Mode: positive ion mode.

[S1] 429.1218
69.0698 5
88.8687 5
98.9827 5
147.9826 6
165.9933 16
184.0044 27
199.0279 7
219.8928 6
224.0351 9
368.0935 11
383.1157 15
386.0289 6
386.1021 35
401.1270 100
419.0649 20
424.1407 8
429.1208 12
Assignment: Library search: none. No confident formula. Losses from the precursor: CO to 401.1270, CH2O2 to 383.1157. Elutes at 7.6 min.

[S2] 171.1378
55.0547 1
57.0704 38 C4H9+
67.0546 4 C5H7+
72.0447 1
73.0288 3 C3H5O2+ (C7H14 lost)
83.0857 1
89.0710 1
109.1013 6 C8H13+ (C2H6O2 lost)
127.1118 4 C8H15O+ (C2H4O lost)
128.0619 2
143.0855 12
171.1378 100 C10H19O2+ precursor
Assignment: [M+H-H2O]+ of C10H20O3; best candidate, uncertain: 2-hydroxyethyl octanoate, CCCCCCCC(=O)OCCO. Elutes at 7.7 min.
Candidates for C10H20O3 [M+H-H2O]+, with the chance of each: 2-hydroxyethyl octanoate, CCCCCCCC(=O)OCCO 0.51; none of these 0.49

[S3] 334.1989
55.0568 5
96.9536 6
116.8450 7
184.0158 6
232.9279 8
302.1718 38 C16H25NNaO3+ (CH4O lost)
334.1984 100 C17H29NNaO4+ precursor
Assignment: Ion formula probably C17H29NNaO4+. Elutes at 6.0 min.

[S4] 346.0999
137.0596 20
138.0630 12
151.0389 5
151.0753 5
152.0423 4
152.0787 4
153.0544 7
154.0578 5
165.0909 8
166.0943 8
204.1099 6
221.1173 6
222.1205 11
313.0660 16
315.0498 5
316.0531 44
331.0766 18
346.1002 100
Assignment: The ion is C18H17O7+. The selected precursor is its M+1 isotope peak. Elutes at 7.6 min.

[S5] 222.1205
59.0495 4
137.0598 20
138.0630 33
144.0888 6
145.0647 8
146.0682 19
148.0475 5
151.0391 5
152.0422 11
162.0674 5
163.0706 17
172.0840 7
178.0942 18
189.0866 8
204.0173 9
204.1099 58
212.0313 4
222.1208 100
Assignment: The ion is C13H17O3+. The selected precursor is its M+1 isotope peak. Elutes at 7.6 min.

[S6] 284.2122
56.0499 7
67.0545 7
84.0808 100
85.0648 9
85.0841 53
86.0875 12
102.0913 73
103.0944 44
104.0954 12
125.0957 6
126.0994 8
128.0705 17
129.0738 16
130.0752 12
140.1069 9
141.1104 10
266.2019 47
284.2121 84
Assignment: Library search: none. No confident formula. Losses from the precursor: H2O to 266.2019. By mass alone: 84.0808 C5H10N+, 67.0545 C5H7+, 56.0499 C3H6N+. Commonly read as 84.0808 (lysine or pipecolate immonium), though other structures fit. Elutes at 6.3 min.

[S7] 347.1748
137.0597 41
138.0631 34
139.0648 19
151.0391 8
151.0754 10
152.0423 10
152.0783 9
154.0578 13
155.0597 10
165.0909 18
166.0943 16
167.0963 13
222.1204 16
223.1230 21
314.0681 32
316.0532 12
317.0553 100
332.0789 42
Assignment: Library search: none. No confident formula. By mass alone: 151.0754 C9H11O2+, 137.0597 C8H9O2+. Elutes at 7.6 min.

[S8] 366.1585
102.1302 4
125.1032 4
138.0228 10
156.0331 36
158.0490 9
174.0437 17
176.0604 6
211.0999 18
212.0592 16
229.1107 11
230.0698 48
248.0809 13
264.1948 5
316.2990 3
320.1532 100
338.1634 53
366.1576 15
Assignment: Reads as calcium adduct ion (CaC17H28NO5+). Elutes at 6.2 min.

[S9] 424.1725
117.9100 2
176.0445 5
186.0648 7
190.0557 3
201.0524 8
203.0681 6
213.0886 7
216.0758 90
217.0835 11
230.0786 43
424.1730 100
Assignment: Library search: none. Candidate ion formulas, none certain: C22H27NNaO6+, score 0.16. Elutes at 7.7 min.

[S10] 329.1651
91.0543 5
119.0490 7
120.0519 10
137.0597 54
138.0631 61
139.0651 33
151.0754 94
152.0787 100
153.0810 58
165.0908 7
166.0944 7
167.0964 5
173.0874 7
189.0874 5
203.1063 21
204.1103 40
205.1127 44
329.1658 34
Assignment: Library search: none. No confident formula. Elutes at 7.6 min.

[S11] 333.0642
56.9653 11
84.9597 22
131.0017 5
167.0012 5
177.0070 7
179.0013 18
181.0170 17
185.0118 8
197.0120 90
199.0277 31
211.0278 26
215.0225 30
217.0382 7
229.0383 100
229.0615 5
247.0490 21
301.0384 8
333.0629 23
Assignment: Reads as metal adduct ion. Elutes at 6.9 min.

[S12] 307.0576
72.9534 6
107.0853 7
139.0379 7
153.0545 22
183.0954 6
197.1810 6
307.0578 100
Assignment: The ion is C16H12NaO5+. This ion alone may not settle the call. Elutes at 6.5 min.

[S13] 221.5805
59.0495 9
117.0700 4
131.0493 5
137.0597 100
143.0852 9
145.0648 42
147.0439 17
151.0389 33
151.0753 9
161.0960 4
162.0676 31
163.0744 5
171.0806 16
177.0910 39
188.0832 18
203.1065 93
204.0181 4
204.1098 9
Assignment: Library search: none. No confident formula. Elutes at 7.6 min.

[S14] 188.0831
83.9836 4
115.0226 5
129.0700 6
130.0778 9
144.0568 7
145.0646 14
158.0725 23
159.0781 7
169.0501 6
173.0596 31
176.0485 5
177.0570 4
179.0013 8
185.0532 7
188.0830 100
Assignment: Reads as calcium adduct ion (CaC6H16N2O2+). Elutes at 7.6 min.

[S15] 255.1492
83.9177 2
98.9864 2
134.0600 61 C8H8NO+
148.0756 43 C9H10NO+
167.1579 2
210.0914 5 C14H12NO+ (C2H7N lost)
219.1005 6
223.1231 4 C15H15N2+ (CH4O lost)
237.1111 5
239.1174 4 C15H15N2O+ (CH4 lost)
240.1264 20 C15H16N2O+•
255.1490 100 C16H19N2O+ precursor
Assignment: [M+H]+ of C16H18N2O; best candidate, uncertain: N,N-dimethyl-4-[4-(methylamino)benzoyl]aniline, CNc1ccc(C(=O)c2ccc(N(C)C)cc2)cc1. Class: Benzene and substituted derivatives. Elutes at 7.1 min.
Candidates for C16H18N2O [M+H]+, with the chance of each: N,N-dimethyl-4-[4-(methylamino)benzoyl]aniline, CNc1ccc(C(=O)c2ccc(N(C)C)cc2)cc1 0.62; none of these 0.38

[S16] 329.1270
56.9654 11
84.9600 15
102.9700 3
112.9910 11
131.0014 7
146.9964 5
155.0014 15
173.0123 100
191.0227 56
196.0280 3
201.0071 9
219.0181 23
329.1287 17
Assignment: Reads as calcium adduct ion (CaC14H25O6+). Elutes at 5.4 min.

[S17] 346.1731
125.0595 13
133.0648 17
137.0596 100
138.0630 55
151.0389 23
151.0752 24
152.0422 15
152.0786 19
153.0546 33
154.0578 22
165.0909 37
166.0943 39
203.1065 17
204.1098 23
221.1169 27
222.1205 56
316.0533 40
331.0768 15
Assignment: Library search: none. No confident formula. By mass alone: 153.0546 C8H9O3+, 125.0595 C7H9O2+. Elutes at 7.6 min.

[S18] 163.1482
55.0548 4 C4H7+
67.0546 6 C5H7+ (C7H12 lost)
69.0703 12 C5H9+ (C7H10 lost)
79.0544 13 C6H7+ (C6H12 lost)
81.0701 31 C6H9+ (C6H10 lost)
83.0857 11 C6H11+ (C6H8 lost)
84.9598 78
93.0699 33 C7H9+ (C5H10 lost)
95.0856 34 C7H11+ (C5H8 lost)
102.9703 21
107.0856 66 C8H11+ (C4H8 lost)
117.0700 10
120.9808 10
121.1012 37 C9H13+ (C3H6 lost)
135.1168 12 C10H15+ (C2H4 lost)
139.9823 3
145.0648 27
163.1482 100 C12H19+ precursor
Assignment: The ion is C12H19+. Elutes at 5.4 min.

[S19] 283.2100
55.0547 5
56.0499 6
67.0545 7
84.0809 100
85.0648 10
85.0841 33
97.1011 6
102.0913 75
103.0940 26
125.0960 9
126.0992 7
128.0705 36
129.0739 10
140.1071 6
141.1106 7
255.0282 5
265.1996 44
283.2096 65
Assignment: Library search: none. No confident formula. Losses from the precursor: H2O to 265.1996. By mass alone: 125.0960 C8H13O+, 102.0913 C5H12NO+, 97.1011 C7H13+, 85.0648 C5H9O+, 84.0809 C5H10N+, 67.0545 C5H7+, 56.0499 C3H6N+. Commonly read as 84.0809 (lysine or pipecolate immonium), though other structures fit. Elutes at 6.1 min.

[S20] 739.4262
71.0495 45 C4H7O+
75.0444 8 C3H7O2+
83.0492 9 C5H7O+
85.0285 100 C4H5O2+
85.0649 10 C5H9O+
109.1014 9 C8H13+
111.0440 8 C6H7O2+
113.0599 12 C6H9O2+
121.1010 7 C9H13+
127.0393 9 C6H7O3+
129.0546 42 C6H9O3+
133.1012 8 C10H13+
145.1009 7 C11H13+
147.0652 7 C6H11O4+
147.1172 11 C11H15+
157.1004 15 C12H13+
253.1951 49 C19H25+
271.2054 13 C19H27O+
Assignment: [M+H]+ of C39H62O13; a weak lead is CC1OC(OC2C(OC3CCC4(C)C(=CCC5C4CCC4(C)C5CC5OC6(CCC(CO)CO6)C(C)C54)C3)OC(CO)C(O)C2O)C(O)C(O)C1O or something close to it. Class: Steroids and steroid derivatives. Elutes at 5.2 min.

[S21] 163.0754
67.0545 4
69.0703 7
79.0544 8 C6H7+ (C4H4O2 lost)
81.0701 19 C6H9+ (C4H2O2 lost)
83.0857 6
84.9599 100
93.0700 18 C7H9+ (C3H2O2 lost)
95.0856 19
102.9703 24
107.0493 4
107.0856 37 C8H11+ (C2O2 lost)
117.0699 21 C9H9+ (CH2O2 lost)
120.9809 13
121.1012 22
135.1169 8
139.9819 4
145.0648 55 C10H9O+ (H2O lost)
163.0755 61 C10H11O2+ precursor
Assignment: The ion is C10H11O2+. Elutes at 5.5 min.

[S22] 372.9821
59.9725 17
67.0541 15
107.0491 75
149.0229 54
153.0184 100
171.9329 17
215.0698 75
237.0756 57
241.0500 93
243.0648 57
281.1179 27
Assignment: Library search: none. Candidate ion formulas, none certain: C13H11BrFN2O5+, score 0.13. By mass alone: 149.0229 C8H5O3+, 107.0491 C7H7O+, 67.0541 C5H7+. Commonly read as 149.0229 (phthalate), though other structures fit. Elutes at 5.1 min.

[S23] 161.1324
55.0547 3 C4H7+
69.0701 5 C5H9+ (C7H8 lost)
79.0544 5 C6H7+ (C6H10 lost)
81.0700 2
91.0541 4 C7H7+ (C5H10 lost)
93.0698 2
103.0541 5 C8H7+ (C4H10 lost)
105.0698 28 C8H9+ (C4H8 lost)
118.0412 7
119.0855 54 C9H11+ (C3H6 lost)
131.0854 1
133.0647 65
133.1010 28 C10H13+ (C2H4 lost)
145.1015 1
146.1091 2
159.1168 3
161.1324 100 C12H17+ precursor
Assignment: The ion is C12H17+. Elutes at 7.7 min.
Candidates for C12H18O [M+H-H2O]+, with the chance of each: 1-ethenyl-2-methyl-5-prop-1-en-2-ylcyclohex-2-en-1-ol, C=CC1(O)CC(C(=C)C)CC=C1C 0.13; CC1(C)C2CC=C(C3(O)CC3)C1C2 0.07; 3-(6,6-dimethyl-2-bicyclo[3.1.1]hept-2-enyl)prop-2-en-1-ol, CC1(C)C2CC=C(C=CCO)C1C2 0.04; 4,7-dimethyl-2,3,4,4a,5,6-hexahydronaphthalen-2-ol, CC1=CC2=CC(O)CC(C)C2CC1 0.03; none of these 0.73

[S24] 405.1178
299.0550 2 C16H11O6+
301.0707 1 C16H13O6+
326.0430 1
329.0653 3 C17H13O7+ (C3H8O2 lost)
341.0670 1
343.0435 1
344.0894 2 C18H16O7+•
345.0607 1 C17H13O8+ (C3H8O lost)
347.0760 6 C17H15O8+ (C3H6O lost)
357.0602 7 C18H13O8+ (C2H8O lost)
359.0756 1 C18H15O8+ (C2H6O lost)
361.0912 1 C18H17O8+ (C2H4O lost)
372.0838 6 C19H16O8+•
373.0927 1 C19H17O8+ (CH4O lost)
375.0709 11 C18H15O9+ (C2H6 lost)
389.0865 13 C19H17O9+ (CH4 lost)
390.0941 10 C19H18O9+•
405.1177 100 C20H21O9+ precursor
Assignment: [M+H]+ of C20H20O9; a weak lead is 5,3'-Dihydroxy-3,6,7,4',5'-pentamethoxyflavone, COc1cc(-c2oc3cc(OC)c(OC)c(O)c3c(=O)c2OC)cc(O)c1OC or something close to it. Elutes at 7.7 min.

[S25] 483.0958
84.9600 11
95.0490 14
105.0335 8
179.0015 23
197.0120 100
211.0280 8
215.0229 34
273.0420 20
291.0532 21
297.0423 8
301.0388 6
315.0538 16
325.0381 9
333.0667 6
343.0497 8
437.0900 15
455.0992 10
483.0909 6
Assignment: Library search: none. No confident formula. Losses from the precursor: CH2O2 to 437.0900. By mass alone: 95.0490 C6H7O+. Elutes at 6.8 min.

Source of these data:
Instrument: Q Exactive
Preparation in this study: Natural product library plates analysed by LC-MS/MS, Q Exactive, positive ionisation mode.
Study design: A library of natural product samples arranged in multi-well plates was profiled by LC-MS/MS in positive mode on a Q Exactive for GNPS spectral library building. No treatment comparison is designed.
Method: Q Exactive, positive mode
Material: natural product library plate
Title: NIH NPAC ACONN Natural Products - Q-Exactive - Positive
Keywords: Natural Products
